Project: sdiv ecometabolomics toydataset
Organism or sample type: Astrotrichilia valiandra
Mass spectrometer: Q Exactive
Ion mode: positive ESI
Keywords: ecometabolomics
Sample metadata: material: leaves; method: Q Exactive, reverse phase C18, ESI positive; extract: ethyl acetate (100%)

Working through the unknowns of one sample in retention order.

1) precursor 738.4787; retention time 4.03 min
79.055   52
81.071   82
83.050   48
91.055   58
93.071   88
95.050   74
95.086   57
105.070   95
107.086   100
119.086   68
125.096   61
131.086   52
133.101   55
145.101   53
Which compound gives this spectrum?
Ion C40H68NO11+, likely [M+NH4]+ of C40H64O11; structure open.
Annotated peaks: 79.055 = C6H7+; 81.071 = C6H9+; 83.050 = C5H7O+; 91.055 = C7H7+; 93.071 = C7H9+; 95.050 = C6H7O+; 95.086 = C7H11+; 105.070 = C8H9+; 107.086 = C8H11+; 119.086 = C9H11+; 125.096 = C8H13O+; 131.086 = C10H11+; 133.101 = C10H13+; 145.101 = C11H13+

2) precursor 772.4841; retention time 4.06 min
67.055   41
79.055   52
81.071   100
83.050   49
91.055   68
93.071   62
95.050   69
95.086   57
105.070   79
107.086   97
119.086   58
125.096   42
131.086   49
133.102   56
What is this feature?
Ion C40H70NO13+, likely [M+NH4]+ of C40H66O13; structure open.
Candidates for C40H66O13 [M+NH4]+, with the chance of each: Laidlomycin propionate, CCC(=O)OCC1(O)OC(C2CC(C)C(C3(C)CCC(C4(C)CCC5(CC(O)C(C)C(C(C)C(OC(=O)CC)C(C)C(=O)O)O5)O4)O3)O2)C(C)CC1C (0.47); COC1CC(CC2CCC(C)C(C(C)C(=O)O)O2)OC2(OC(C)(C3CCC(C)(C4OC(C5OC(C)(O)C(C)C(O)C5C)CC4C(=O)O)O3)CC2C)C1C (0.05); Grisorixin G1, COC1CC(CC2CCC(C)C(C(C)C(=O)O)O2)OC2(OC(C)(C3CCC(C)(C4OC(C5OC(C)(O)C(C)CC5C(=O)O)CC4CO)O3)CC2C)C1C (0.05); COC1CC(CC2CCC(C)C(C(C)C(=O)O)O2)OC2(OC(C)(C3CCC(C)(C4OC(C5OC(C)(O)C(C)(O)CC5C(=O)O)CC4C)O3)CC2C)C1C (0.04); CCC(=O)OC1CC2(CCC(C)(C3CCC(C)(C4OC(C5OC(O)(CO)C(C)CC5C)CC4C)O3)O2)OC(C(C)C(OC(=O)CC)C(C)C(=O)O)C1C (0.03); something else (0.36)
Annotated peaks: 67.055 = C5H7+; 79.055 = C6H7+; 81.071 = C6H9+; 83.050 = C5H7O+; 91.055 = C7H7+; 93.071 = C7H9+; 95.050 = C6H7O+; 95.086 = C7H11+; 105.070 = C8H9+; 107.086 = C8H11+; 119.086 = C9H11+; 125.096 = C8H13O+; 131.086 = C10H11+; 133.102 = C10H13+

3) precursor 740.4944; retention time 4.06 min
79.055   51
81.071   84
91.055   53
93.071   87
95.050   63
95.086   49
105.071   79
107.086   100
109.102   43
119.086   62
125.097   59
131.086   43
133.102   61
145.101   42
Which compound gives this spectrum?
Ion C40H70NO11+, likely [M+NH4]+ of C40H66O11; structure open.
Annotated peaks: 79.055 = C6H7+; 81.071 = C6H9+; 91.055 = C7H7+; 93.071 = C7H9+; 95.050 = C6H7O+; 95.086 = C7H11+; 105.071 = C8H9+; 107.086 = C8H11+; 109.102 = C8H13+; 119.086 = C9H11+; 125.097 = C8H13O+; 131.086 = C10H11+; 133.102 = C10H13+; 145.101 = C11H13+

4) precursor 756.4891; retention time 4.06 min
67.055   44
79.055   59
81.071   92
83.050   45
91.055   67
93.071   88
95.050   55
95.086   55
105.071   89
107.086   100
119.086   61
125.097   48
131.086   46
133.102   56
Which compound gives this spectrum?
Ion C40H70NO12+, likely [M+NH4]+ of C40H66O12; structure open.
Annotated peaks: 67.055 = C5H7+; 79.055 = C6H7+; 81.071 = C6H9+; 83.050 = C5H7O+; 91.055 = C7H7+; 93.071 = C7H9+; 95.050 = C6H7O+; 95.086 = C7H11+; 105.071 = C8H9+; 107.086 = C8H11+; 119.086 = C9H11+; 125.097 = C8H13O+; 131.086 = C10H11+; 133.102 = C10H13+

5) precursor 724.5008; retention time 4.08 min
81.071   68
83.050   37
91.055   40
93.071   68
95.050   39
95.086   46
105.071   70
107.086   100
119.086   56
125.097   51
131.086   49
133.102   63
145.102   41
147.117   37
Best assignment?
Ion C40H70NO10+, likely [M+NH4]+ of C40H66O10; structure open.
Annotated peaks: 81.071 = C6H9+; 83.050 = C5H7O+; 91.055 = C7H7+; 93.071 = C7H9+; 95.050 = C6H7O+; 95.086 = C7H11+; 105.071 = C8H9+; 107.086 = C8H11+; 119.086 = C9H11+; 125.097 = C8H13O+; 131.086 = C10H11+; 133.102 = C10H13+; 145.102 = C11H13+; 147.117 = C11H15+

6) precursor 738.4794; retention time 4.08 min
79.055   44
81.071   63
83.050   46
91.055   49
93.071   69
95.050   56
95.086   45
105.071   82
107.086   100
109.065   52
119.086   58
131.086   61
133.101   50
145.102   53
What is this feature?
Ion C40H68NO11+, likely [M+NH4]+ of C40H64O11; structure open.
Annotated peaks: 79.055 = C6H7+; 81.071 = C6H9+; 83.050 = C5H7O+; 91.055 = C7H7+; 93.071 = C7H9+; 95.050 = C6H7O+; 95.086 = C7H11+; 105.071 = C8H9+; 107.086 = C8H11+; 109.065 = C7H9O+; 119.086 = C9H11+; 131.086 = C10H11+; 133.101 = C10H13+; 145.102 = C11H13+

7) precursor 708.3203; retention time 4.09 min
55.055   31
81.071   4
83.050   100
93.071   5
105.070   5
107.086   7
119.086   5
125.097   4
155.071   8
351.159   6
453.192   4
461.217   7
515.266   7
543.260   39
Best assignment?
Tentatively C=C1C(OC(C)=O)C(OC(=O)C(C)=CC)C(=O)C(C)(C)C=CC(C)C(=O)C2(OC(C)=O)CC(C)(OC(C)=O)C(OC(C)=O)C2C1OC(C)=O or a related isomer (C35H46O14, [M+NH4]+).
Candidates for C35H46O14 [M+NH4]+, with the chance of each: C=C1C(OC(C)=O)C(OC(=O)C(C)=CC)C(=O)C(C)(C)C=CC(C)C(=O)C2(OC(C)=O)CC(C)(OC(C)=O)C(OC(C)=O)C2C1OC(C)=O (0.11); something else (0.89)
Annotated peaks: 55.055 = C4H7+; 81.071 = C6H9+; 83.050 = C5H7O+; 93.071 = C7H9+; 105.070 = C8H9+; 107.086 = C8H11+; 119.086 = C9H11+; 125.097 = C8H13O+; 155.071 = C8H11O3+; 351.159 = C22H23O4+; 453.192 = C26H29O7+; 461.217 = C25H33O8+; 515.266 = C29H39O8+ (loss of C6H11NO6); 543.260 = C30H39O9+ (loss of C5H11NO5)

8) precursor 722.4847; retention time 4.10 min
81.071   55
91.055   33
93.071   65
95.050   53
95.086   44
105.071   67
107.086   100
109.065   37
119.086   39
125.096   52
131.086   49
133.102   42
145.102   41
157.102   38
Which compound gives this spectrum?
Ion C40H68NO10+, likely [M+NH4]+ of C40H64O10; structure open.
Annotated peaks: 81.071 = C6H9+; 91.055 = C7H7+; 93.071 = C7H9+; 95.050 = C6H7O+; 95.086 = C7H11+; 105.071 = C8H9+; 107.086 = C8H11+; 109.065 = C7H9O+; 119.086 = C9H11+; 125.096 = C8H13O+; 131.086 = C10H11+; 133.102 = C10H13+; 145.102 = C11H13+; 157.102 = C12H13+

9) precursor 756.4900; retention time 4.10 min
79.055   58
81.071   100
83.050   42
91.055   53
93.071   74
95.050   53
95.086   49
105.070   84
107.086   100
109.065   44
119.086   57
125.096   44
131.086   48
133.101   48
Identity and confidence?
Ion C40H70NO12+, likely [M+NH4]+ of C40H66O12; structure open.
Annotated peaks: 79.055 = C6H7+; 81.071 = C6H9+; 83.050 = C5H7O+; 91.055 = C7H7+; 93.071 = C7H9+; 95.050 = C6H7O+; 95.086 = C7H11+; 105.070 = C8H9+; 107.086 = C8H11+; 109.065 = C7H9O+; 119.086 = C9H11+; 125.096 = C8H13O+; 131.086 = C10H11+; 133.101 = C10H13+

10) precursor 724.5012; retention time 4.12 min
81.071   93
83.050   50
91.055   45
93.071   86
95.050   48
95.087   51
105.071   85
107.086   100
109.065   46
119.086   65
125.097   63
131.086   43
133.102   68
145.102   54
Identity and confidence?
Ion C40H70NO10+, likely [M+NH4]+ of C40H66O10; structure open.
Annotated peaks: 81.071 = C6H9+; 83.050 = C5H7O+; 91.055 = C7H7+; 93.071 = C7H9+; 95.050 = C6H7O+; 95.087 = C7H11+; 105.071 = C8H9+; 107.086 = C8H11+; 109.065 = C7H9O+; 119.086 = C9H11+; 125.097 = C8H13O+; 131.086 = C10H11+; 133.102 = C10H13+; 145.102 = C11H13+

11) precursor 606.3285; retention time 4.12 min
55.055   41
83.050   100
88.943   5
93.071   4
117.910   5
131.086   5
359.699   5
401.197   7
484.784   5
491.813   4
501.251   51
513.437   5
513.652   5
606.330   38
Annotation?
Small ions: 131.086 C10H11+, 83.050 C5H7O+.

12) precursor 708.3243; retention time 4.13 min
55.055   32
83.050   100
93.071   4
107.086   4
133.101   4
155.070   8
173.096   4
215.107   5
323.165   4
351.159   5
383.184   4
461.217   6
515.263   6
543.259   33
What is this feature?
Tentatively C=C1C(OC(C)=O)C(OC(=O)C(C)=CC)C(=O)C(C)(C)C=CC(C)C(=O)C2(OC(C)=O)CC(C)(OC(C)=O)C(OC(C)=O)C2C1OC(C)=O or a related isomer (C35H46O14, [M+NH4]+).
Candidates for C35H46O14 [M+NH4]+, with the chance of each: C=C1C(OC(C)=O)C(OC(=O)C(C)=CC)C(=O)C(C)(C)C=CC(C)C(=O)C2(OC(C)=O)CC(C)(OC(C)=O)C(OC(C)=O)C2C1OC(C)=O (0.11); something else (0.89)
Annotated peaks: 55.055 = C4H7+; 83.050 = C5H7O+; 155.070 = C8H11O3+; 215.107 = C14H15O2+; 323.165 = C21H23O3+; 461.217 = C25H33O8+; 543.259 = C30H39O9+ (loss of C5H11NO5)

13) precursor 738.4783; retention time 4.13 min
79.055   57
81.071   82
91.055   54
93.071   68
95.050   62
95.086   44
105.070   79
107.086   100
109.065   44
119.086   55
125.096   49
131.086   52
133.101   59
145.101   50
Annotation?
Ion C40H68NO11+, likely [M+NH4]+ of C40H64O11; structure open.
Annotated peaks: 79.055 = C6H7+; 81.071 = C6H9+; 91.055 = C7H7+; 93.071 = C7H9+; 95.050 = C6H7O+; 95.086 = C7H11+; 105.070 = C8H9+; 107.086 = C8H11+; 109.065 = C7H9O+; 119.086 = C9H11+; 125.096 = C8H13O+; 131.086 = C10H11+; 133.101 = C10H13+; 145.101 = C11H13+

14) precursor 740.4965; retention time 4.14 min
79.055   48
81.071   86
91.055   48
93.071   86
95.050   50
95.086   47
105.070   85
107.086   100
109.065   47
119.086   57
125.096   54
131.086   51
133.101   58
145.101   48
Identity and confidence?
Ion C40H70NO11+, likely [M+NH4]+ of C40H66O11; structure open.
Annotated peaks: 79.055 = C6H7+; 81.071 = C6H9+; 91.055 = C7H7+; 93.071 = C7H9+; 95.050 = C6H7O+; 95.086 = C7H11+; 105.070 = C8H9+; 107.086 = C8H11+; 109.065 = C7H9O+; 119.086 = C9H11+; 125.096 = C8H13O+; 131.086 = C10H11+; 133.101 = C10H13+; 145.101 = C11H13+

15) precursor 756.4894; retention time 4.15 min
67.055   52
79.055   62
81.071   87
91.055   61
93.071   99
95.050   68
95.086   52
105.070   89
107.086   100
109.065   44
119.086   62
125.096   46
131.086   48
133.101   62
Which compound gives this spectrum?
Ion C40H70NO12+, likely [M+NH4]+ of C40H66O12; structure open.
Annotated peaks: 67.055 = C5H7+; 79.055 = C6H7+; 81.071 = C6H9+; 91.055 = C7H7+; 93.071 = C7H9+; 95.050 = C6H7O+; 95.086 = C7H11+; 105.070 = C8H9+; 107.086 = C8H11+; 109.065 = C7H9O+; 119.086 = C9H11+; 125.096 = C8H13O+; 131.086 = C10H11+; 133.101 = C10H13+

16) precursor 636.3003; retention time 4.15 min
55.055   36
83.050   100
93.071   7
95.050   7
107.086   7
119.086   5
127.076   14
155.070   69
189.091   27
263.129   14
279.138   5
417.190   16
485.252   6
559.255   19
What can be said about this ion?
Small ions: 127.076 C7H11O2+, 119.086 C9H11+, 107.086 C8H11+, 95.050 C6H7O+, 93.071 C7H9+, 83.050 C5H7O+.

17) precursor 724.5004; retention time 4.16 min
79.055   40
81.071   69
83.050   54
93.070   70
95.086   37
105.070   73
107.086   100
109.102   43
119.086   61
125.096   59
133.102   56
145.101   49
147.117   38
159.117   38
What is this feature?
Ion C40H70NO10+, likely [M+NH4]+ of C40H66O10; structure open.
Annotated peaks: 79.055 = C6H7+; 81.071 = C6H9+; 83.050 = C5H7O+; 93.070 = C7H9+; 95.086 = C7H11+; 105.070 = C8H9+; 107.086 = C8H11+; 109.102 = C8H13+; 119.086 = C9H11+; 125.096 = C8H13O+; 133.102 = C10H13+; 145.101 = C11H13+; 147.117 = C11H15+; 159.117 = C12H15+

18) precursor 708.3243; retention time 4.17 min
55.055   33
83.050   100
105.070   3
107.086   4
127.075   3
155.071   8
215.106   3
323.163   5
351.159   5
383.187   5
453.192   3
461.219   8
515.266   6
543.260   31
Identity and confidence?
Tentatively C=C1C(OC(C)=O)C(OC(=O)C(C)=CC)C(=O)C(C)(C)C=CC(C)C(=O)C2(OC(C)=O)CC(C)(OC(C)=O)C(OC(C)=O)C2C1OC(C)=O or a related isomer (C35H46O14, [M+NH4]+).
Candidates for C35H46O14 [M+NH4]+, with the chance of each: C=C1C(OC(C)=O)C(OC(=O)C(C)=CC)C(=O)C(C)(C)C=CC(C)C(=O)C2(OC(C)=O)CC(C)(OC(C)=O)C(OC(C)=O)C2C1OC(C)=O (0.11); something else (0.89)
Annotated peaks: 55.055 = C4H7+; 83.050 = C5H7O+; 107.086 = C8H11+; 155.071 = C8H11O3+; 351.159 = C22H23O4+; 383.187 = C23H27O5+; 461.219 = C25H33O8+; 515.266 = C29H39O8+ (loss of C6H11NO6); 543.260 = C30H39O9+ (loss of C5H11NO5)

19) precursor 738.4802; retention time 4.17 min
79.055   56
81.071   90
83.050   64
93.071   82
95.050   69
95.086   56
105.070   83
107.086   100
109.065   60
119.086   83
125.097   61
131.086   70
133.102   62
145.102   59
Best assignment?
Ion C40H68NO11+, likely [M+NH4]+ of C40H64O11; structure open.
Annotated peaks: 79.055 = C6H7+; 81.071 = C6H9+; 83.050 = C5H7O+; 93.071 = C7H9+; 95.050 = C6H7O+; 95.086 = C7H11+; 105.070 = C8H9+; 107.086 = C8H11+; 109.065 = C7H9O+; 119.086 = C9H11+; 125.097 = C8H13O+; 131.086 = C10H11+; 133.102 = C10H13+; 145.102 = C11H13+

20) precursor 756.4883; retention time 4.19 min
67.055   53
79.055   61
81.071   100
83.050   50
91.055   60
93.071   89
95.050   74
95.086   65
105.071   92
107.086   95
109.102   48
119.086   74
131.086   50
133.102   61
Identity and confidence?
Ion C40H70NO12+, likely [M+NH4]+ of C40H66O12; structure open.
Annotated peaks: 67.055 = C5H7+; 79.055 = C6H7+; 81.071 = C6H9+; 83.050 = C5H7O+; 91.055 = C7H7+; 93.071 = C7H9+; 95.050 = C6H7O+; 95.086 = C7H11+; 105.071 = C8H9+; 107.086 = C8H11+; 109.102 = C8H13+; 119.086 = C9H11+; 131.086 = C10H11+; 133.102 = C10H13+

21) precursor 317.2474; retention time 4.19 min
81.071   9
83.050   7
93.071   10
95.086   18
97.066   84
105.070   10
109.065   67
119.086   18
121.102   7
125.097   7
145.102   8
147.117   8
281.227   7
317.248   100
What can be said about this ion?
Tentatively 20-hydroxypregn-4-en-3-one, CC(O)C1CCC2C3CCC4=CC(=O)CCC4(C)C3CCC12C (C21H32O2, [M+H]+). Likely class: Steroids and steroid derivatives.
Candidates for C21H32O2 [M+H]+, with the chance of each: 20-hydroxypregn-4-en-3-one, CC(O)C1CCC2C3CCC4=CC(=O)CCC4(C)C3CCC12C (0.52); Calusterone, CC1CC2=CC(=O)CCC2(C)C2CCC3(C)C(CCC3(C)O)C12 (0.07); CC1CC2=CC(=O)CCC2(C)C2CCC3(C)C(O)CCC3C12C (0.04); something else (0.37)
Annotated peaks: 81.071 = C6H9+; 83.050 = C5H7O+; 93.071 = C7H9+; 95.086 = C7H11+; 97.066 = C6H9O+; 105.070 = C8H9+; 109.065 = C7H9O+; 119.086 = C9H11+ (loss of C12H22O2); 121.102 = C9H13+ (loss of C12H20O2); 125.097 = C8H13O+ (loss of C13H20O); 145.102 = C11H13+ (loss of C10H20O2); 147.117 = C11H15+ (loss of C10H18O2); 281.227 = C21H29+ (loss of 2 H2O); 317.248 = C21H33O2+ (precursor)

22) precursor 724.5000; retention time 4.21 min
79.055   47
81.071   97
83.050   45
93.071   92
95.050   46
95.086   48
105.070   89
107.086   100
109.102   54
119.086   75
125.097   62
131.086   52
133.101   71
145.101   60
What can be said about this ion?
Ion C40H70NO10+, likely [M+NH4]+ of C40H66O10; structure open.
Annotated peaks: 79.055 = C6H7+; 81.071 = C6H9+; 83.050 = C5H7O+; 93.071 = C7H9+; 95.050 = C6H7O+; 95.086 = C7H11+; 105.070 = C8H9+; 107.086 = C8H11+; 109.102 = C8H13+; 119.086 = C9H11+; 125.097 = C8H13O+; 131.086 = C10H11+; 133.101 = C10H13+; 145.101 = C11H13+

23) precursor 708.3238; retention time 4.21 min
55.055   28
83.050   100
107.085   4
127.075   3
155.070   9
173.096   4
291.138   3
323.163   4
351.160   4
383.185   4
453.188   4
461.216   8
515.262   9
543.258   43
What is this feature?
Tentatively C=C1C(OC(C)=O)C(OC(=O)C(C)=CC)C(=O)C(C)(C)C=CC(C)C(=O)C2(OC(C)=O)CC(C)(OC(C)=O)C(OC(C)=O)C2C1OC(C)=O or a related isomer (C35H46O14, [M+NH4]+).
Candidates for C35H46O14 [M+NH4]+, with the chance of each: C=C1C(OC(C)=O)C(OC(=O)C(C)=CC)C(=O)C(C)(C)C=CC(C)C(=O)C2(OC(C)=O)CC(C)(OC(C)=O)C(OC(C)=O)C2C1OC(C)=O (0.11); something else (0.89)
Annotated peaks: 55.055 = C4H7+; 83.050 = C5H7O+; 155.070 = C8H11O3+; 173.096 = C12H13O+; 351.160 = C22H23O4+; 383.185 = C23H27O5+

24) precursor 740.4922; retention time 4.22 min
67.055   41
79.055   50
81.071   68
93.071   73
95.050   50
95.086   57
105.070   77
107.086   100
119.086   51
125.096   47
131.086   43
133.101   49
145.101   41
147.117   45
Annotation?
Ion C40H70NO11+, likely [M+NH4]+ of C40H66O11; structure open.
Annotated peaks: 67.055 = C5H7+; 79.055 = C6H7+; 81.071 = C6H9+; 93.071 = C7H9+; 95.050 = C6H7O+; 95.086 = C7H11+; 105.070 = C8H9+; 107.086 = C8H11+; 119.086 = C9H11+; 125.096 = C8H13O+; 131.086 = C10H11+; 133.101 = C10H13+; 145.101 = C11H13+; 147.117 = C11H15+

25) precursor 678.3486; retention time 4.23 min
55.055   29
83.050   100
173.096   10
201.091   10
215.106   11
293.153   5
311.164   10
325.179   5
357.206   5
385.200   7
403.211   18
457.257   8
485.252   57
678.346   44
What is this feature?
Small ions: 83.050 C5H7O+, 55.055 C4H7+.

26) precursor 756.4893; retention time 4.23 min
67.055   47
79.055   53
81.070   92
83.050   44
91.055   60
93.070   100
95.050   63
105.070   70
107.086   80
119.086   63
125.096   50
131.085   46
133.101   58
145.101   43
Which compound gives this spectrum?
Ion C40H70NO12+, likely [M+NH4]+ of C40H66O12; structure open.
Annotated peaks: 67.055 = C5H7+; 79.055 = C6H7+; 81.070 = C6H9+; 83.050 = C5H7O+; 91.055 = C7H7+; 93.070 = C7H9+; 95.050 = C6H7O+; 105.070 = C8H9+; 107.086 = C8H11+; 119.086 = C9H11+; 125.096 = C8H13O+; 131.085 = C10H11+; 133.101 = C10H13+; 145.101 = C11H13+

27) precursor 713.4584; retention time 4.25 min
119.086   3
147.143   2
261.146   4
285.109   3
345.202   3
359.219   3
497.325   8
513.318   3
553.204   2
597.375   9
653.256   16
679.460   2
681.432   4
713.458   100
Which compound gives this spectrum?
Ion formula probably C40H66NaO9+. Another ion of the same compound would help confirm this.

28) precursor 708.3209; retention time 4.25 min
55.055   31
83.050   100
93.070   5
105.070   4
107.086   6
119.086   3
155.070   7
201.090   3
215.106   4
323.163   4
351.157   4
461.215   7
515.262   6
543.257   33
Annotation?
Tentatively C=C1C(OC(C)=O)C(OC(=O)C(C)=CC)C(=O)C(C)(C)C=CC(C)C(=O)C2(OC(C)=O)CC(C)(OC(C)=O)C(OC(C)=O)C2C1OC(C)=O or a related isomer (C35H46O14, [M+NH4]+).
Candidates for C35H46O14 [M+NH4]+, with the chance of each: C=C1C(OC(C)=O)C(OC(=O)C(C)=CC)C(=O)C(C)(C)C=CC(C)C(=O)C2(OC(C)=O)CC(C)(OC(C)=O)C(OC(C)=O)C2C1OC(C)=O (0.11); something else (0.89)
Annotated peaks: 55.055 = C4H7+; 83.050 = C5H7O+; 93.070 = C7H9+; 105.070 = C8H9+; 107.086 = C8H11+; 155.070 = C8H11O3+

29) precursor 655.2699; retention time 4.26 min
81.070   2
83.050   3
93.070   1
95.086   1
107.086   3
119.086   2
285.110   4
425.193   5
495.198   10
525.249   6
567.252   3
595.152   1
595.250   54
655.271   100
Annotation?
Ion C33H44NaO12+, likely [M+Na]+ of C33H44O12; structure open.
